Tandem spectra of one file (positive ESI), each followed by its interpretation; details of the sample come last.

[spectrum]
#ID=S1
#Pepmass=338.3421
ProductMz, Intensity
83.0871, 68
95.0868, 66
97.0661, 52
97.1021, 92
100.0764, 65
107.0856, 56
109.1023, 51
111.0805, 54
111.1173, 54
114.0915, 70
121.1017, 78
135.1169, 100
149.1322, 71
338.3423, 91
Tentatively the lipid FA 22:1 amide (C22H43NO, [M+H]+). Retention 9.7 min.
Fragment ions: 338.3423 = C22H44NO+ precursor | 149.1322 = C11H17+ | 135.1169 = C10H15+ | 121.1017 = C9H13+ | 114.0915 = C6H12NO+ | 111.1173 = C8H15+ | 111.0805 = C7H11O+ | 109.1023 = C8H13+ | 107.0856 = C8H11+ | 100.0764 = C5H10NO+ | 97.1021 = C7H13+

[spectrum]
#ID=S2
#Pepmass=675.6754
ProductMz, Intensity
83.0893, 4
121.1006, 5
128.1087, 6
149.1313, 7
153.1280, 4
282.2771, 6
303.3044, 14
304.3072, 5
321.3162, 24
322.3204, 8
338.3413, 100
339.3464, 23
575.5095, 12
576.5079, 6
Tentatively the lipid FA 22:1 amide (C22H43NO, [2M+H]+). This ion alone may not settle the call. Retention 9.7 min.
Fragment ions: 338.3413 = C22H44NO+ | 321.3162 = C22H41O+ | 303.3044 = C22H39+ | 153.1280 = C10H17O+ | 121.1006 = C9H13+

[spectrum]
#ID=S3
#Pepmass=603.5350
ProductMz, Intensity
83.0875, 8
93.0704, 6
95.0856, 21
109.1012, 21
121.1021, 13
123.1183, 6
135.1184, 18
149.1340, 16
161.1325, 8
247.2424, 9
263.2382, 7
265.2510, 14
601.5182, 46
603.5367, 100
Ion formula C39H71O4+; adduct and structure open. Retention 9.8 min.

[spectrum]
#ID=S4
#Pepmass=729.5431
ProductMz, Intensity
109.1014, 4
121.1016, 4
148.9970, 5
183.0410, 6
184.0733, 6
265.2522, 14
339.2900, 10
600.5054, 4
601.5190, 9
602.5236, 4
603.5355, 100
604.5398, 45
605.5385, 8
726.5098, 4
Tentatively CCCCCCCCC=CCCCCCCCC(=O)OCC(COP(=O)(O)OCC)OC(=O)CCCCCCCC=CCCCCCCCC or a related isomer (C41H77O8P, [M+H]+). Class: Glycerophospholipids. Retention 9.8 min.
Ranked candidates for C41H77O8P [M+H]+: 65% CCCCCCCCC=CCCCCCCCC(=O)OCC(COP(=O)(O)OCC)OC(=O)CCCCCCCC=CCCCCCCCC | 7% CCCCCCCCC=CCCCCCCCC(=O)OCC(COP(=O)(OC)OC)OC(=O)CCCCCCCC=CCCCCCCCC | 5% CCCCCCCC=CCCCCCCCC(=O)OCC(COP(=O)(O)OCC)OC(=O)CCCCCCCC=CCCCCCCCCC | 23% none of these
Fragment ions: 603.5355 = C39H71O4+ | 601.5190 = C39H69O4+ | 339.2900 = C21H39O3+ | 265.2522 = C18H33O+ | 121.1016 = C9H13+ | 109.1014 = C8H13+

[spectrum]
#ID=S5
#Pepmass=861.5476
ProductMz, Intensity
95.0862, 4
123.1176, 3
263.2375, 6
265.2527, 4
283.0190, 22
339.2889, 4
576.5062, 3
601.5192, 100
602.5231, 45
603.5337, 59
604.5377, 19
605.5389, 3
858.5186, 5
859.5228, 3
C45H82O13P+; most likely C45H81O13P as [M+H]+. No structure assigned. Retention 9.8 min.

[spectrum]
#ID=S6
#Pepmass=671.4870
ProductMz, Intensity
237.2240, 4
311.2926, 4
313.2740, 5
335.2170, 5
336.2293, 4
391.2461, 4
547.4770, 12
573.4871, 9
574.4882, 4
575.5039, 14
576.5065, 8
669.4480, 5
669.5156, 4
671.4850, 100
Best ion formula, uncertain: C39H68NaO7+. This scan alone may not settle the call. Retention 9.8 min.

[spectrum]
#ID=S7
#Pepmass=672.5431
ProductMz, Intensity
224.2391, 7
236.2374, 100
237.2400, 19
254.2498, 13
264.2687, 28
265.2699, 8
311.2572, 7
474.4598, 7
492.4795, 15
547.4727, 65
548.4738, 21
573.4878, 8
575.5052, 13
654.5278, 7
Tentatively the lipid HexCer 32:1;O2 (C38H73NO8, [M+H]+). Retention 9.9 min.
Fragment ions: 575.5052 = C37H67O4+ | 573.4878 = C37H65O4+ | 547.4727 = C35H63O4+ | 492.4795 = C32H62NO2+ | 264.2687 = C18H34N+ | 236.2374 = C16H30N+

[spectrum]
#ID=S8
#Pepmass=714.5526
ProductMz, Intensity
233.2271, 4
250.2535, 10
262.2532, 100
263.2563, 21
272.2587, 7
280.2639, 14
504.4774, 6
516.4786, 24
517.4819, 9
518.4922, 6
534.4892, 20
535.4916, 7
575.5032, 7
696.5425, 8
Tentatively the lipid HexCer 34:2;O3 (C40H75NO9, [M+H]+). Retention 9.9 min.
Fragment ions: 696.5425 = C40H74NO8+ | 575.5032 = C37H67O4+ | 534.4892 = C34H64NO3+ | 516.4786 = C34H62NO2+ | 504.4774 = C33H62NO2+ | 280.2639 = C18H34NO+ | 272.2587 = C16H34NO2+ | 262.2532 = C18H32N+ | 250.2535 = C17H32N+

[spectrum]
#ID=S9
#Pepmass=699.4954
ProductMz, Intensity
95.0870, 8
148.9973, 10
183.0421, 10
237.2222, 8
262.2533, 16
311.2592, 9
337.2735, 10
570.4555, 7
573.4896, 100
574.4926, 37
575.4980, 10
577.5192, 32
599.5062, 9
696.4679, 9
C39H72O8P+; most likely C39H71O8P as [M+H]+. No structure assigned. Class: Glycerophospholipids. Retention 10.0 min.
Ranked candidates for C39H71O8P [M+H]+: 30% CCCCCC=CCC=CCCCCCCCC(=O)OC(COC(=O)CCCCCCCC=CCCCCCC)COP(=O)(O)OCC | 4% CCC=CCC=CCC=CCCCCCCCCCC(=O)OC(COC(=O)CCCCCCCCCCCCC)COP(=O)(O)OCC | 3% CCCC=CCC=CCCCCCCCC(=O)OC(COC(=O)CCCCCCCC=CCCCCCCCC)COP(=O)(O)OCC | 63% none of these
Fragment ions: 599.5062 = C39H67O4+ | 577.5192 = C37H69O4+ | 573.4896 = C37H65O4+ | 337.2735 = C21H37O3+ | 311.2592 = C19H35O3+ | 237.2222 = C16H29O+ | 183.0421 = C5H12O5P+

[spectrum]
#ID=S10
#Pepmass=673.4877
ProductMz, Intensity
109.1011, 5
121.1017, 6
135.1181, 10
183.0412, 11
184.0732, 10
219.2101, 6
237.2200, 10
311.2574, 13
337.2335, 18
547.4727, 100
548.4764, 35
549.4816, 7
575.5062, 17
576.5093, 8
Low-mass fragments fit 121.1017 C9H13+, 109.1011 C8H13+. Retention 10.0 min.

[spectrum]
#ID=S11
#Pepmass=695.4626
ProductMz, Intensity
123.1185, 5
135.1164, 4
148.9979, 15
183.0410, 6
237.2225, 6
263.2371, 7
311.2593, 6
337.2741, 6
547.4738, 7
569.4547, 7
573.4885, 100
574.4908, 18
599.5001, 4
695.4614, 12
Best ion formula, uncertain: C37H69NaO8P+. Retention 10.0 min.
Ranked candidates for C37H69O8P [M+Na]+: 11% CCCCCCC=CCCCCCCCC(=O)OCC(COP(=O)(O)OCC)OC(=O)CCCCCCCC=CCCCCCC | 89% none of these
Fragment ions: 695.4614 = C37H69NaO8P+ precursor | 573.4885 = C35H66NaO4+ | 547.4738 = C35H63O4+ | 337.2741 = C21H37O3+ | 311.2593 = C19H35O3+ | 263.2371 = C18H31O+ | 237.2225 = C16H29O+ | 148.9979 = C2H7NaO4P+ | 135.1164 = C10H15+

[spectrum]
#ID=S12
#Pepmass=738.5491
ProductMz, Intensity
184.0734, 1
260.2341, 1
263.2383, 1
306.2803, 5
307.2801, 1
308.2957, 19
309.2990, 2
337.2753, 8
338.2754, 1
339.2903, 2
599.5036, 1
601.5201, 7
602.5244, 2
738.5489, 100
Probably HexCer 34:1;O3, C40H77NO9, as [M+Na]+. This ion alone may not settle the call. Retention 10.1 min.
Fragment ions: 738.5489 = C40H77NNaO9+ precursor | 601.5201 = C39H69O4+ | 339.2903 = C21H39O3+ | 337.2753 = C21H37O3+ | 308.2957 = C20H38NO+ | 306.2803 = C20H36NO+

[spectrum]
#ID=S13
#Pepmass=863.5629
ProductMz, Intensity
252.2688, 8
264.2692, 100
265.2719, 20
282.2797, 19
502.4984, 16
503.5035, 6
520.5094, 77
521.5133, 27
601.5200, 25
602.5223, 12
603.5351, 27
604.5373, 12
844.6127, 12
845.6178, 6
Best ion formula, uncertain: C45H84O13P+. Retention 10.1 min.

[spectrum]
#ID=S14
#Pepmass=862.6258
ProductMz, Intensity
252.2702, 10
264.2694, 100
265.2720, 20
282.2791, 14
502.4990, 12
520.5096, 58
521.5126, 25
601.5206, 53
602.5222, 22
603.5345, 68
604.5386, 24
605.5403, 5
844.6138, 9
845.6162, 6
Tentatively the lipid Hex2Cer 34:1;O2 (C46H87NO13, [M+H]+). Retention 10.1 min.
Fragment ions: 844.6138 = C46H86NO12+ | 603.5345 = C39H71O4+ | 520.5096 = C34H66NO2+ | 502.4990 = C34H64NO+ | 282.2791 = C18H36NO+ | 264.2694 = C18H34N+

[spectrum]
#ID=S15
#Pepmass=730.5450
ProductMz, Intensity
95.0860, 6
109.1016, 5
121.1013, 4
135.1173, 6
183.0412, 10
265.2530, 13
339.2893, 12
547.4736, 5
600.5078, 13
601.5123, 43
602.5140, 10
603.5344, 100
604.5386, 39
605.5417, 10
Low-mass fragments fit 135.1173 C10H15+, 95.0860 C7H11+. Retention 10.2 min.

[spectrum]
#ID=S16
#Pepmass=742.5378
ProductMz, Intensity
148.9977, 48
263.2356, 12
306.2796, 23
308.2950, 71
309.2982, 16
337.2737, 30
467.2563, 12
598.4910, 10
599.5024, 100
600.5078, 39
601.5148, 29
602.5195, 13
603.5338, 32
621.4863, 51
Best ion formula, uncertain: C41H77NO8P+. Retention 10.2 min.

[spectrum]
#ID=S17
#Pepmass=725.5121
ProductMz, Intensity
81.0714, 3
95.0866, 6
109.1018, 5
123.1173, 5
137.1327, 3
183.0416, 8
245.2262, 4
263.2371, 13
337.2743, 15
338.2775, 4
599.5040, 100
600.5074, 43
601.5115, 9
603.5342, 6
C41H74O8P+; most likely C41H73O8P as [M+H]+. No structure assigned. Retention 10.2 min.
Ranked candidates for C41H73O8P [M+H]+: 30% CCCCCC=CCC=CCCCCCCCC(=O)OCC(COP(=O)(O)OCC)OC(=O)CCCCCCCC=CCC=CCCCCC | 9% CCC=CCC=CCC=CCCCCCCCCCC(=O)OC(COC(=O)CCCCCCCC=CCCCCCC)COP(=O)(O)OCC | 61% none of these
Fragment ions: 603.5342 = C39H71O4+ | 599.5040 = C39H67O4+ | 337.2743 = C21H37O3+ | 263.2371 = C18H31O+ | 183.0416 = C5H12O5P+ | 123.1173 = C9H15+ | 109.1018 = C8H13+ | 95.0866 = C7H11+

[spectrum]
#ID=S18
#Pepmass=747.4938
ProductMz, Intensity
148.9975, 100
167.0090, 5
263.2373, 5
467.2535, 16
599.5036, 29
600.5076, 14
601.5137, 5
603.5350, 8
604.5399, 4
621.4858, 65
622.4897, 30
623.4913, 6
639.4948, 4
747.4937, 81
Tentatively CCCCCC=CCC=CCCCCCCCC(=O)OCC(COP(=O)(O)OCC)OC(=O)CCCCCCCC=CCC=CCCCCC or a related isomer (C41H73O8P, [M+Na]+). Class: Glycerophospholipids. Retention 10.3 min.
Ranked candidates for C41H73O8P [M+Na]+: 52% CCCCCC=CCC=CCCCCCCCC(=O)OCC(COP(=O)(O)OCC)OC(=O)CCCCCCCC=CCC=CCCCCC | 7% CCCC=CCC=CCCCCCCCC(=O)OCC(COP(=O)(O)OCC)OC(=O)CCCCCCCCCC=CCC=CCCCCC | 3% CCCCC=CCC=CCCCCCCCC(=O)OCC(COP(=O)(O)OCC)OC(=O)CCCCCCCC=CCC=CCCCCCC | 38% none of these
Fragment ions: 747.4937 = C41H73NaO8P+ precursor | 467.2535 = C23H41NaO6P+ | 263.2373 = C18H31O+ | 167.0090 = C2H9NaO5P+ | 148.9975 = C2H7NaO4P+

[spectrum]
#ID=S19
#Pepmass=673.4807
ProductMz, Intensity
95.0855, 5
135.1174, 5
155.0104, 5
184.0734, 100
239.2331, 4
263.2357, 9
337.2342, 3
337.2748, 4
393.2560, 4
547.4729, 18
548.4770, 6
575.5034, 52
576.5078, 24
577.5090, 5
Neutral losses: H3PO4 to 575.5034. Low-mass fragments fit 95.0855 C7H11+. Retention 10.4 min.

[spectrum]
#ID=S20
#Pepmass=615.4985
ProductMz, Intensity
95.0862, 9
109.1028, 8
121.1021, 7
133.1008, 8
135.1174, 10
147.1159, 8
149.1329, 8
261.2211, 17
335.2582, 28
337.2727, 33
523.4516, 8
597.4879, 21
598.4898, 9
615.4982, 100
Ion formula C39H67O5+; adduct and structure open. Class: Glycerolipids. Retention 10.4 min.
Fragment ions: 615.4982 = C39H67O5+ precursor | 597.4879 = C39H65O4+ | 523.4516 = C36H59O2+ | 335.2582 = C21H35O3+ | 261.2211 = C18H29O+ | 149.1329 = C11H17+ | 135.1174 = C10H15+ | 133.1008 = C10H13+ | 121.1021 = C9H13+ | 95.0862 = C7H11+

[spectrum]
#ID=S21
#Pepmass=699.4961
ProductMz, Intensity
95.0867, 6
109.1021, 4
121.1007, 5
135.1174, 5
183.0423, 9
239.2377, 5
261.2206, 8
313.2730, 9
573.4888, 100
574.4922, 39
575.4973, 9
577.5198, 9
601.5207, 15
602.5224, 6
C39H72O8P+; most likely C39H71O8P as [M+H]+. No structure assigned. Class: Glycerophospholipids. Retention 10.5 min.
Ranked candidates for C39H71O8P [M+H]+: 30% CCCCCC=CCC=CCCCCCCCC(=O)OC(COC(=O)CCCCCCCC=CCCCCCC)COP(=O)(O)OCC | 4% CCC=CCC=CCC=CCCCCCCCCCC(=O)OC(COC(=O)CCCCCCCCCCCCC)COP(=O)(O)OCC | 3% CCCC=CCC=CCCCCCCCC(=O)OC(COC(=O)CCCCCCCC=CCCCCCCCC)COP(=O)(O)OCC | 63% none of these
Fragment ions: 601.5207 = C39H69O4+ | 577.5198 = C37H69O4+ | 573.4888 = C37H65O4+ | 239.2377 = C16H31O+ | 183.0423 = C5H12O5P+ | 135.1174 = C10H15+ | 121.1007 = C9H13+ | 95.0867 = C7H11+

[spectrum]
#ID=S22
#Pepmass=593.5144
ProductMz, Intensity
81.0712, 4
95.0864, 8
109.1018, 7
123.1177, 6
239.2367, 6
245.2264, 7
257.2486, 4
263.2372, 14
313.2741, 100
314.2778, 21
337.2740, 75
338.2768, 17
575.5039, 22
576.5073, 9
Best ion formula, uncertain: C37H69O5+. Retention 10.6 min.
Fragment ions: 575.5039 = C37H67O4+ | 337.2740 = C21H37O3+ | 313.2741 = C19H37O3+ | 263.2372 = C18H31O+ | 257.2486 = C16H33O2+ | 245.2264 = C18H29+ | 239.2367 = C16H31O+ | 123.1177 = C9H15+ | 109.1018 = C8H13+ | 95.0864 = C7H11+

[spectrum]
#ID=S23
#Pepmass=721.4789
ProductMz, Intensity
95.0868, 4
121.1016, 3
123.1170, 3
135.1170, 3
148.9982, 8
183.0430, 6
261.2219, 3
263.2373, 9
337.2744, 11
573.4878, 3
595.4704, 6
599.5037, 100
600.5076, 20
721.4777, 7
C39H71NaO8P+; most likely C39H71O8P as [M+Na]+. No structure assigned. Class: Glycerophospholipids. Retention 10.6 min.
Ranked candidates for C39H71O8P [M+Na]+: 30% CCC=CCC=CCC=CCCCCCCCC(=O)OC(COC(=O)CCCCCCCCCCCCCCC)COP(=O)(O)OCC | 5% CCCCCC=CCCCCCCCC(=O)OCC(COP(=O)(O)OCC)OC(=O)CCCCCCCC=CCC=CCCCCCC | 4% CCC=CCC=CCC=CCCCCCCCCCC(=O)OC(COC(=O)CCCCCCCCCCCCC)COP(=O)(O)OCC | 61% none of these
Fragment ions: 721.4777 = C39H71NaO8P+ precursor | 599.5037 = C37H68NaO4+ | 337.2744 = C21H37O3+ | 263.2373 = C18H31O+ | 148.9982 = C2H7NaO4P+

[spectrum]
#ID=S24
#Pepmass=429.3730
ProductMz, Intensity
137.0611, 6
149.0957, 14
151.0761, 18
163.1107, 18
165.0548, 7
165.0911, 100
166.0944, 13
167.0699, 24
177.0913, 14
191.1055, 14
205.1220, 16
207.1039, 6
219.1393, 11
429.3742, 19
Best ion formula, uncertain: C29H49O2+. Retention 10.6 min.
Ranked candidates: 30% Cc1c(C)c2c(c(C)c1O)C=CC(C)(CCCC(C)CCCC(C)CCCC(C)C)O2 as [M+H]+ | 7% Tocopherylquinone, CC1=C(C)C(=O)C(CCC(C)(O)CCCC(C)CCCC(C)CCCC(C)C)=C(C)C1=O as [M+H-H2O]+ | 63% none of these
Fragment ions: 429.3742 = C29H49O2+ precursor | 219.1393 = C14H19O2+ | 205.1220 = C13H17O2+ | 177.0913 = C11H13O2+ | 165.0911 = C10H13O2+ | 151.0761 = C9H11O2+ | 149.0957 = C10H13O+

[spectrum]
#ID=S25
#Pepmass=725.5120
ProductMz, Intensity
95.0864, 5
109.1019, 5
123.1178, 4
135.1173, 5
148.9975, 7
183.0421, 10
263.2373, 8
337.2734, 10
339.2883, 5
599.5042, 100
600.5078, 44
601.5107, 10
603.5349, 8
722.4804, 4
C41H74O8P+; most likely C41H73O8P as [M+H]+. No structure assigned. Retention 10.7 min.
Ranked candidates for C41H73O8P [M+H]+: 30% CCCCCC=CCC=CCCCCCCCC(=O)OCC(COP(=O)(O)OCC)OC(=O)CCCCCCCC=CCC=CCCCCC | 9% CCC=CCC=CCC=CCCCCCCCCCC(=O)OC(COC(=O)CCCCCCCC=CCCCCCC)COP(=O)(O)OCC | 61% none of these
Fragment ions: 603.5349 = C39H71O4+ | 599.5042 = C39H67O4+ | 337.2734 = C21H37O3+ | 263.2373 = C18H31O+ | 183.0421 = C5H12O5P+ | 135.1173 = C10H15+ | 109.1019 = C8H13+ | 95.0864 = C7H11+

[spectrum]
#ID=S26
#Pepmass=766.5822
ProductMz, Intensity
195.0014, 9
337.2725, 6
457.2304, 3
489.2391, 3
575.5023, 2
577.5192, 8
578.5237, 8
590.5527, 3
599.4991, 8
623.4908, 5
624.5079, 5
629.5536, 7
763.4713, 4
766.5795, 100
Tentatively the lipid HexCer 36:1;O3 (C42H81NO9, [M+Na]+). This ion alone may not settle the call. Retention 10.7 min.
Fragment ions: 766.5795 = C42H81NNaO9+ precursor | 629.5536 = C41H73O4+ | 624.5079 = C33H70NO9+ | 623.4908 = C37H67O7+ | 590.5527 = C38H72NO3+ | 575.5023 = C35H68NaO4+ | 337.2725 = C19H38NaO3+

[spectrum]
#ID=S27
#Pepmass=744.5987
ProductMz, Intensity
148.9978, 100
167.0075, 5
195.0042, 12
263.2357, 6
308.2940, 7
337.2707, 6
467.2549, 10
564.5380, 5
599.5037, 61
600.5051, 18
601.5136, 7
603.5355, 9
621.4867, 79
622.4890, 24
Best ion formula, uncertain: C42H82NO9+. Retention 10.8 min.

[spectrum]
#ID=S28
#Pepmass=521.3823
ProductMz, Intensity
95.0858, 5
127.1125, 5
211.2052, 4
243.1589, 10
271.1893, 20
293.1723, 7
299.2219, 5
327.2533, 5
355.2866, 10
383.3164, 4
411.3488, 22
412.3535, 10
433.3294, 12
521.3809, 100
C29H54NaO6+; most likely C29H54O6 as [M+Na]+. No structure assigned. Class: Glycerolipids. Retention 10.8 min.
Fragment ions: 521.3809 = C29H54NaO6+ precursor | 433.3294 = C25H46NaO4+ | 411.3488 = C25H47O4+ | 383.3164 = C23H43O4+ | 327.2533 = C19H35O4+ | 299.2219 = C17H31O4+ | 293.1723 = C15H26NaO4+ | 271.1893 = C13H28NaO4+ | 243.1589 = C13H23O4+ | 211.2052 = C14H27O+ | 127.1125 = C8H15O+ | 95.0858 = C7H11+

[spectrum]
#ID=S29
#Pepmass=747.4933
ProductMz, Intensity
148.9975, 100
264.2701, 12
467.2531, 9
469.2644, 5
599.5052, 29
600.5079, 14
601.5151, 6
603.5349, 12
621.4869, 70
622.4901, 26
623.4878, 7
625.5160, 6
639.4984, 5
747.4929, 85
Tentatively CCCCCC=CCC=CCCCCCCCC(=O)OCC(COP(=O)(O)OCC)OC(=O)CCCCCCCC=CCC=CCCCCC or a related isomer (C41H73O8P, [M+Na]+). Class: Glycerophospholipids. Retention 10.8 min.
Ranked candidates for C41H73O8P [M+Na]+: 51% CCCCCC=CCC=CCCCCCCCC(=O)OCC(COP(=O)(O)OCC)OC(=O)CCCCCCCC=CCC=CCCCCC | 7% CCCC=CCC=CCCCCCCCC(=O)OCC(COP(=O)(O)OCC)OC(=O)CCCCCCCCCC=CCC=CCCCCC | 3% CCCCC=CCC=CCCCCCCCC(=O)OCC(COP(=O)(O)OCC)OC(=O)CCCCCCCC=CCC=CCCCCCC | 39% none of these
Fragment ions: 747.4929 = C41H73NaO8P+ precursor | 625.5160 = C39H70NaO4+ | 599.5052 = C39H67O4+ | 467.2531 = C23H41NaO6P+ | 148.9975 = C2H7NaO4P+

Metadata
Source given for the study: food metagenome
Mass spectrometer: maXis
Extract: ethanol
Method: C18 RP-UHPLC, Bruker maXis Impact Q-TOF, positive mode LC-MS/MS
Material: food and beverage
Title: Global Foodomics dataset 3500
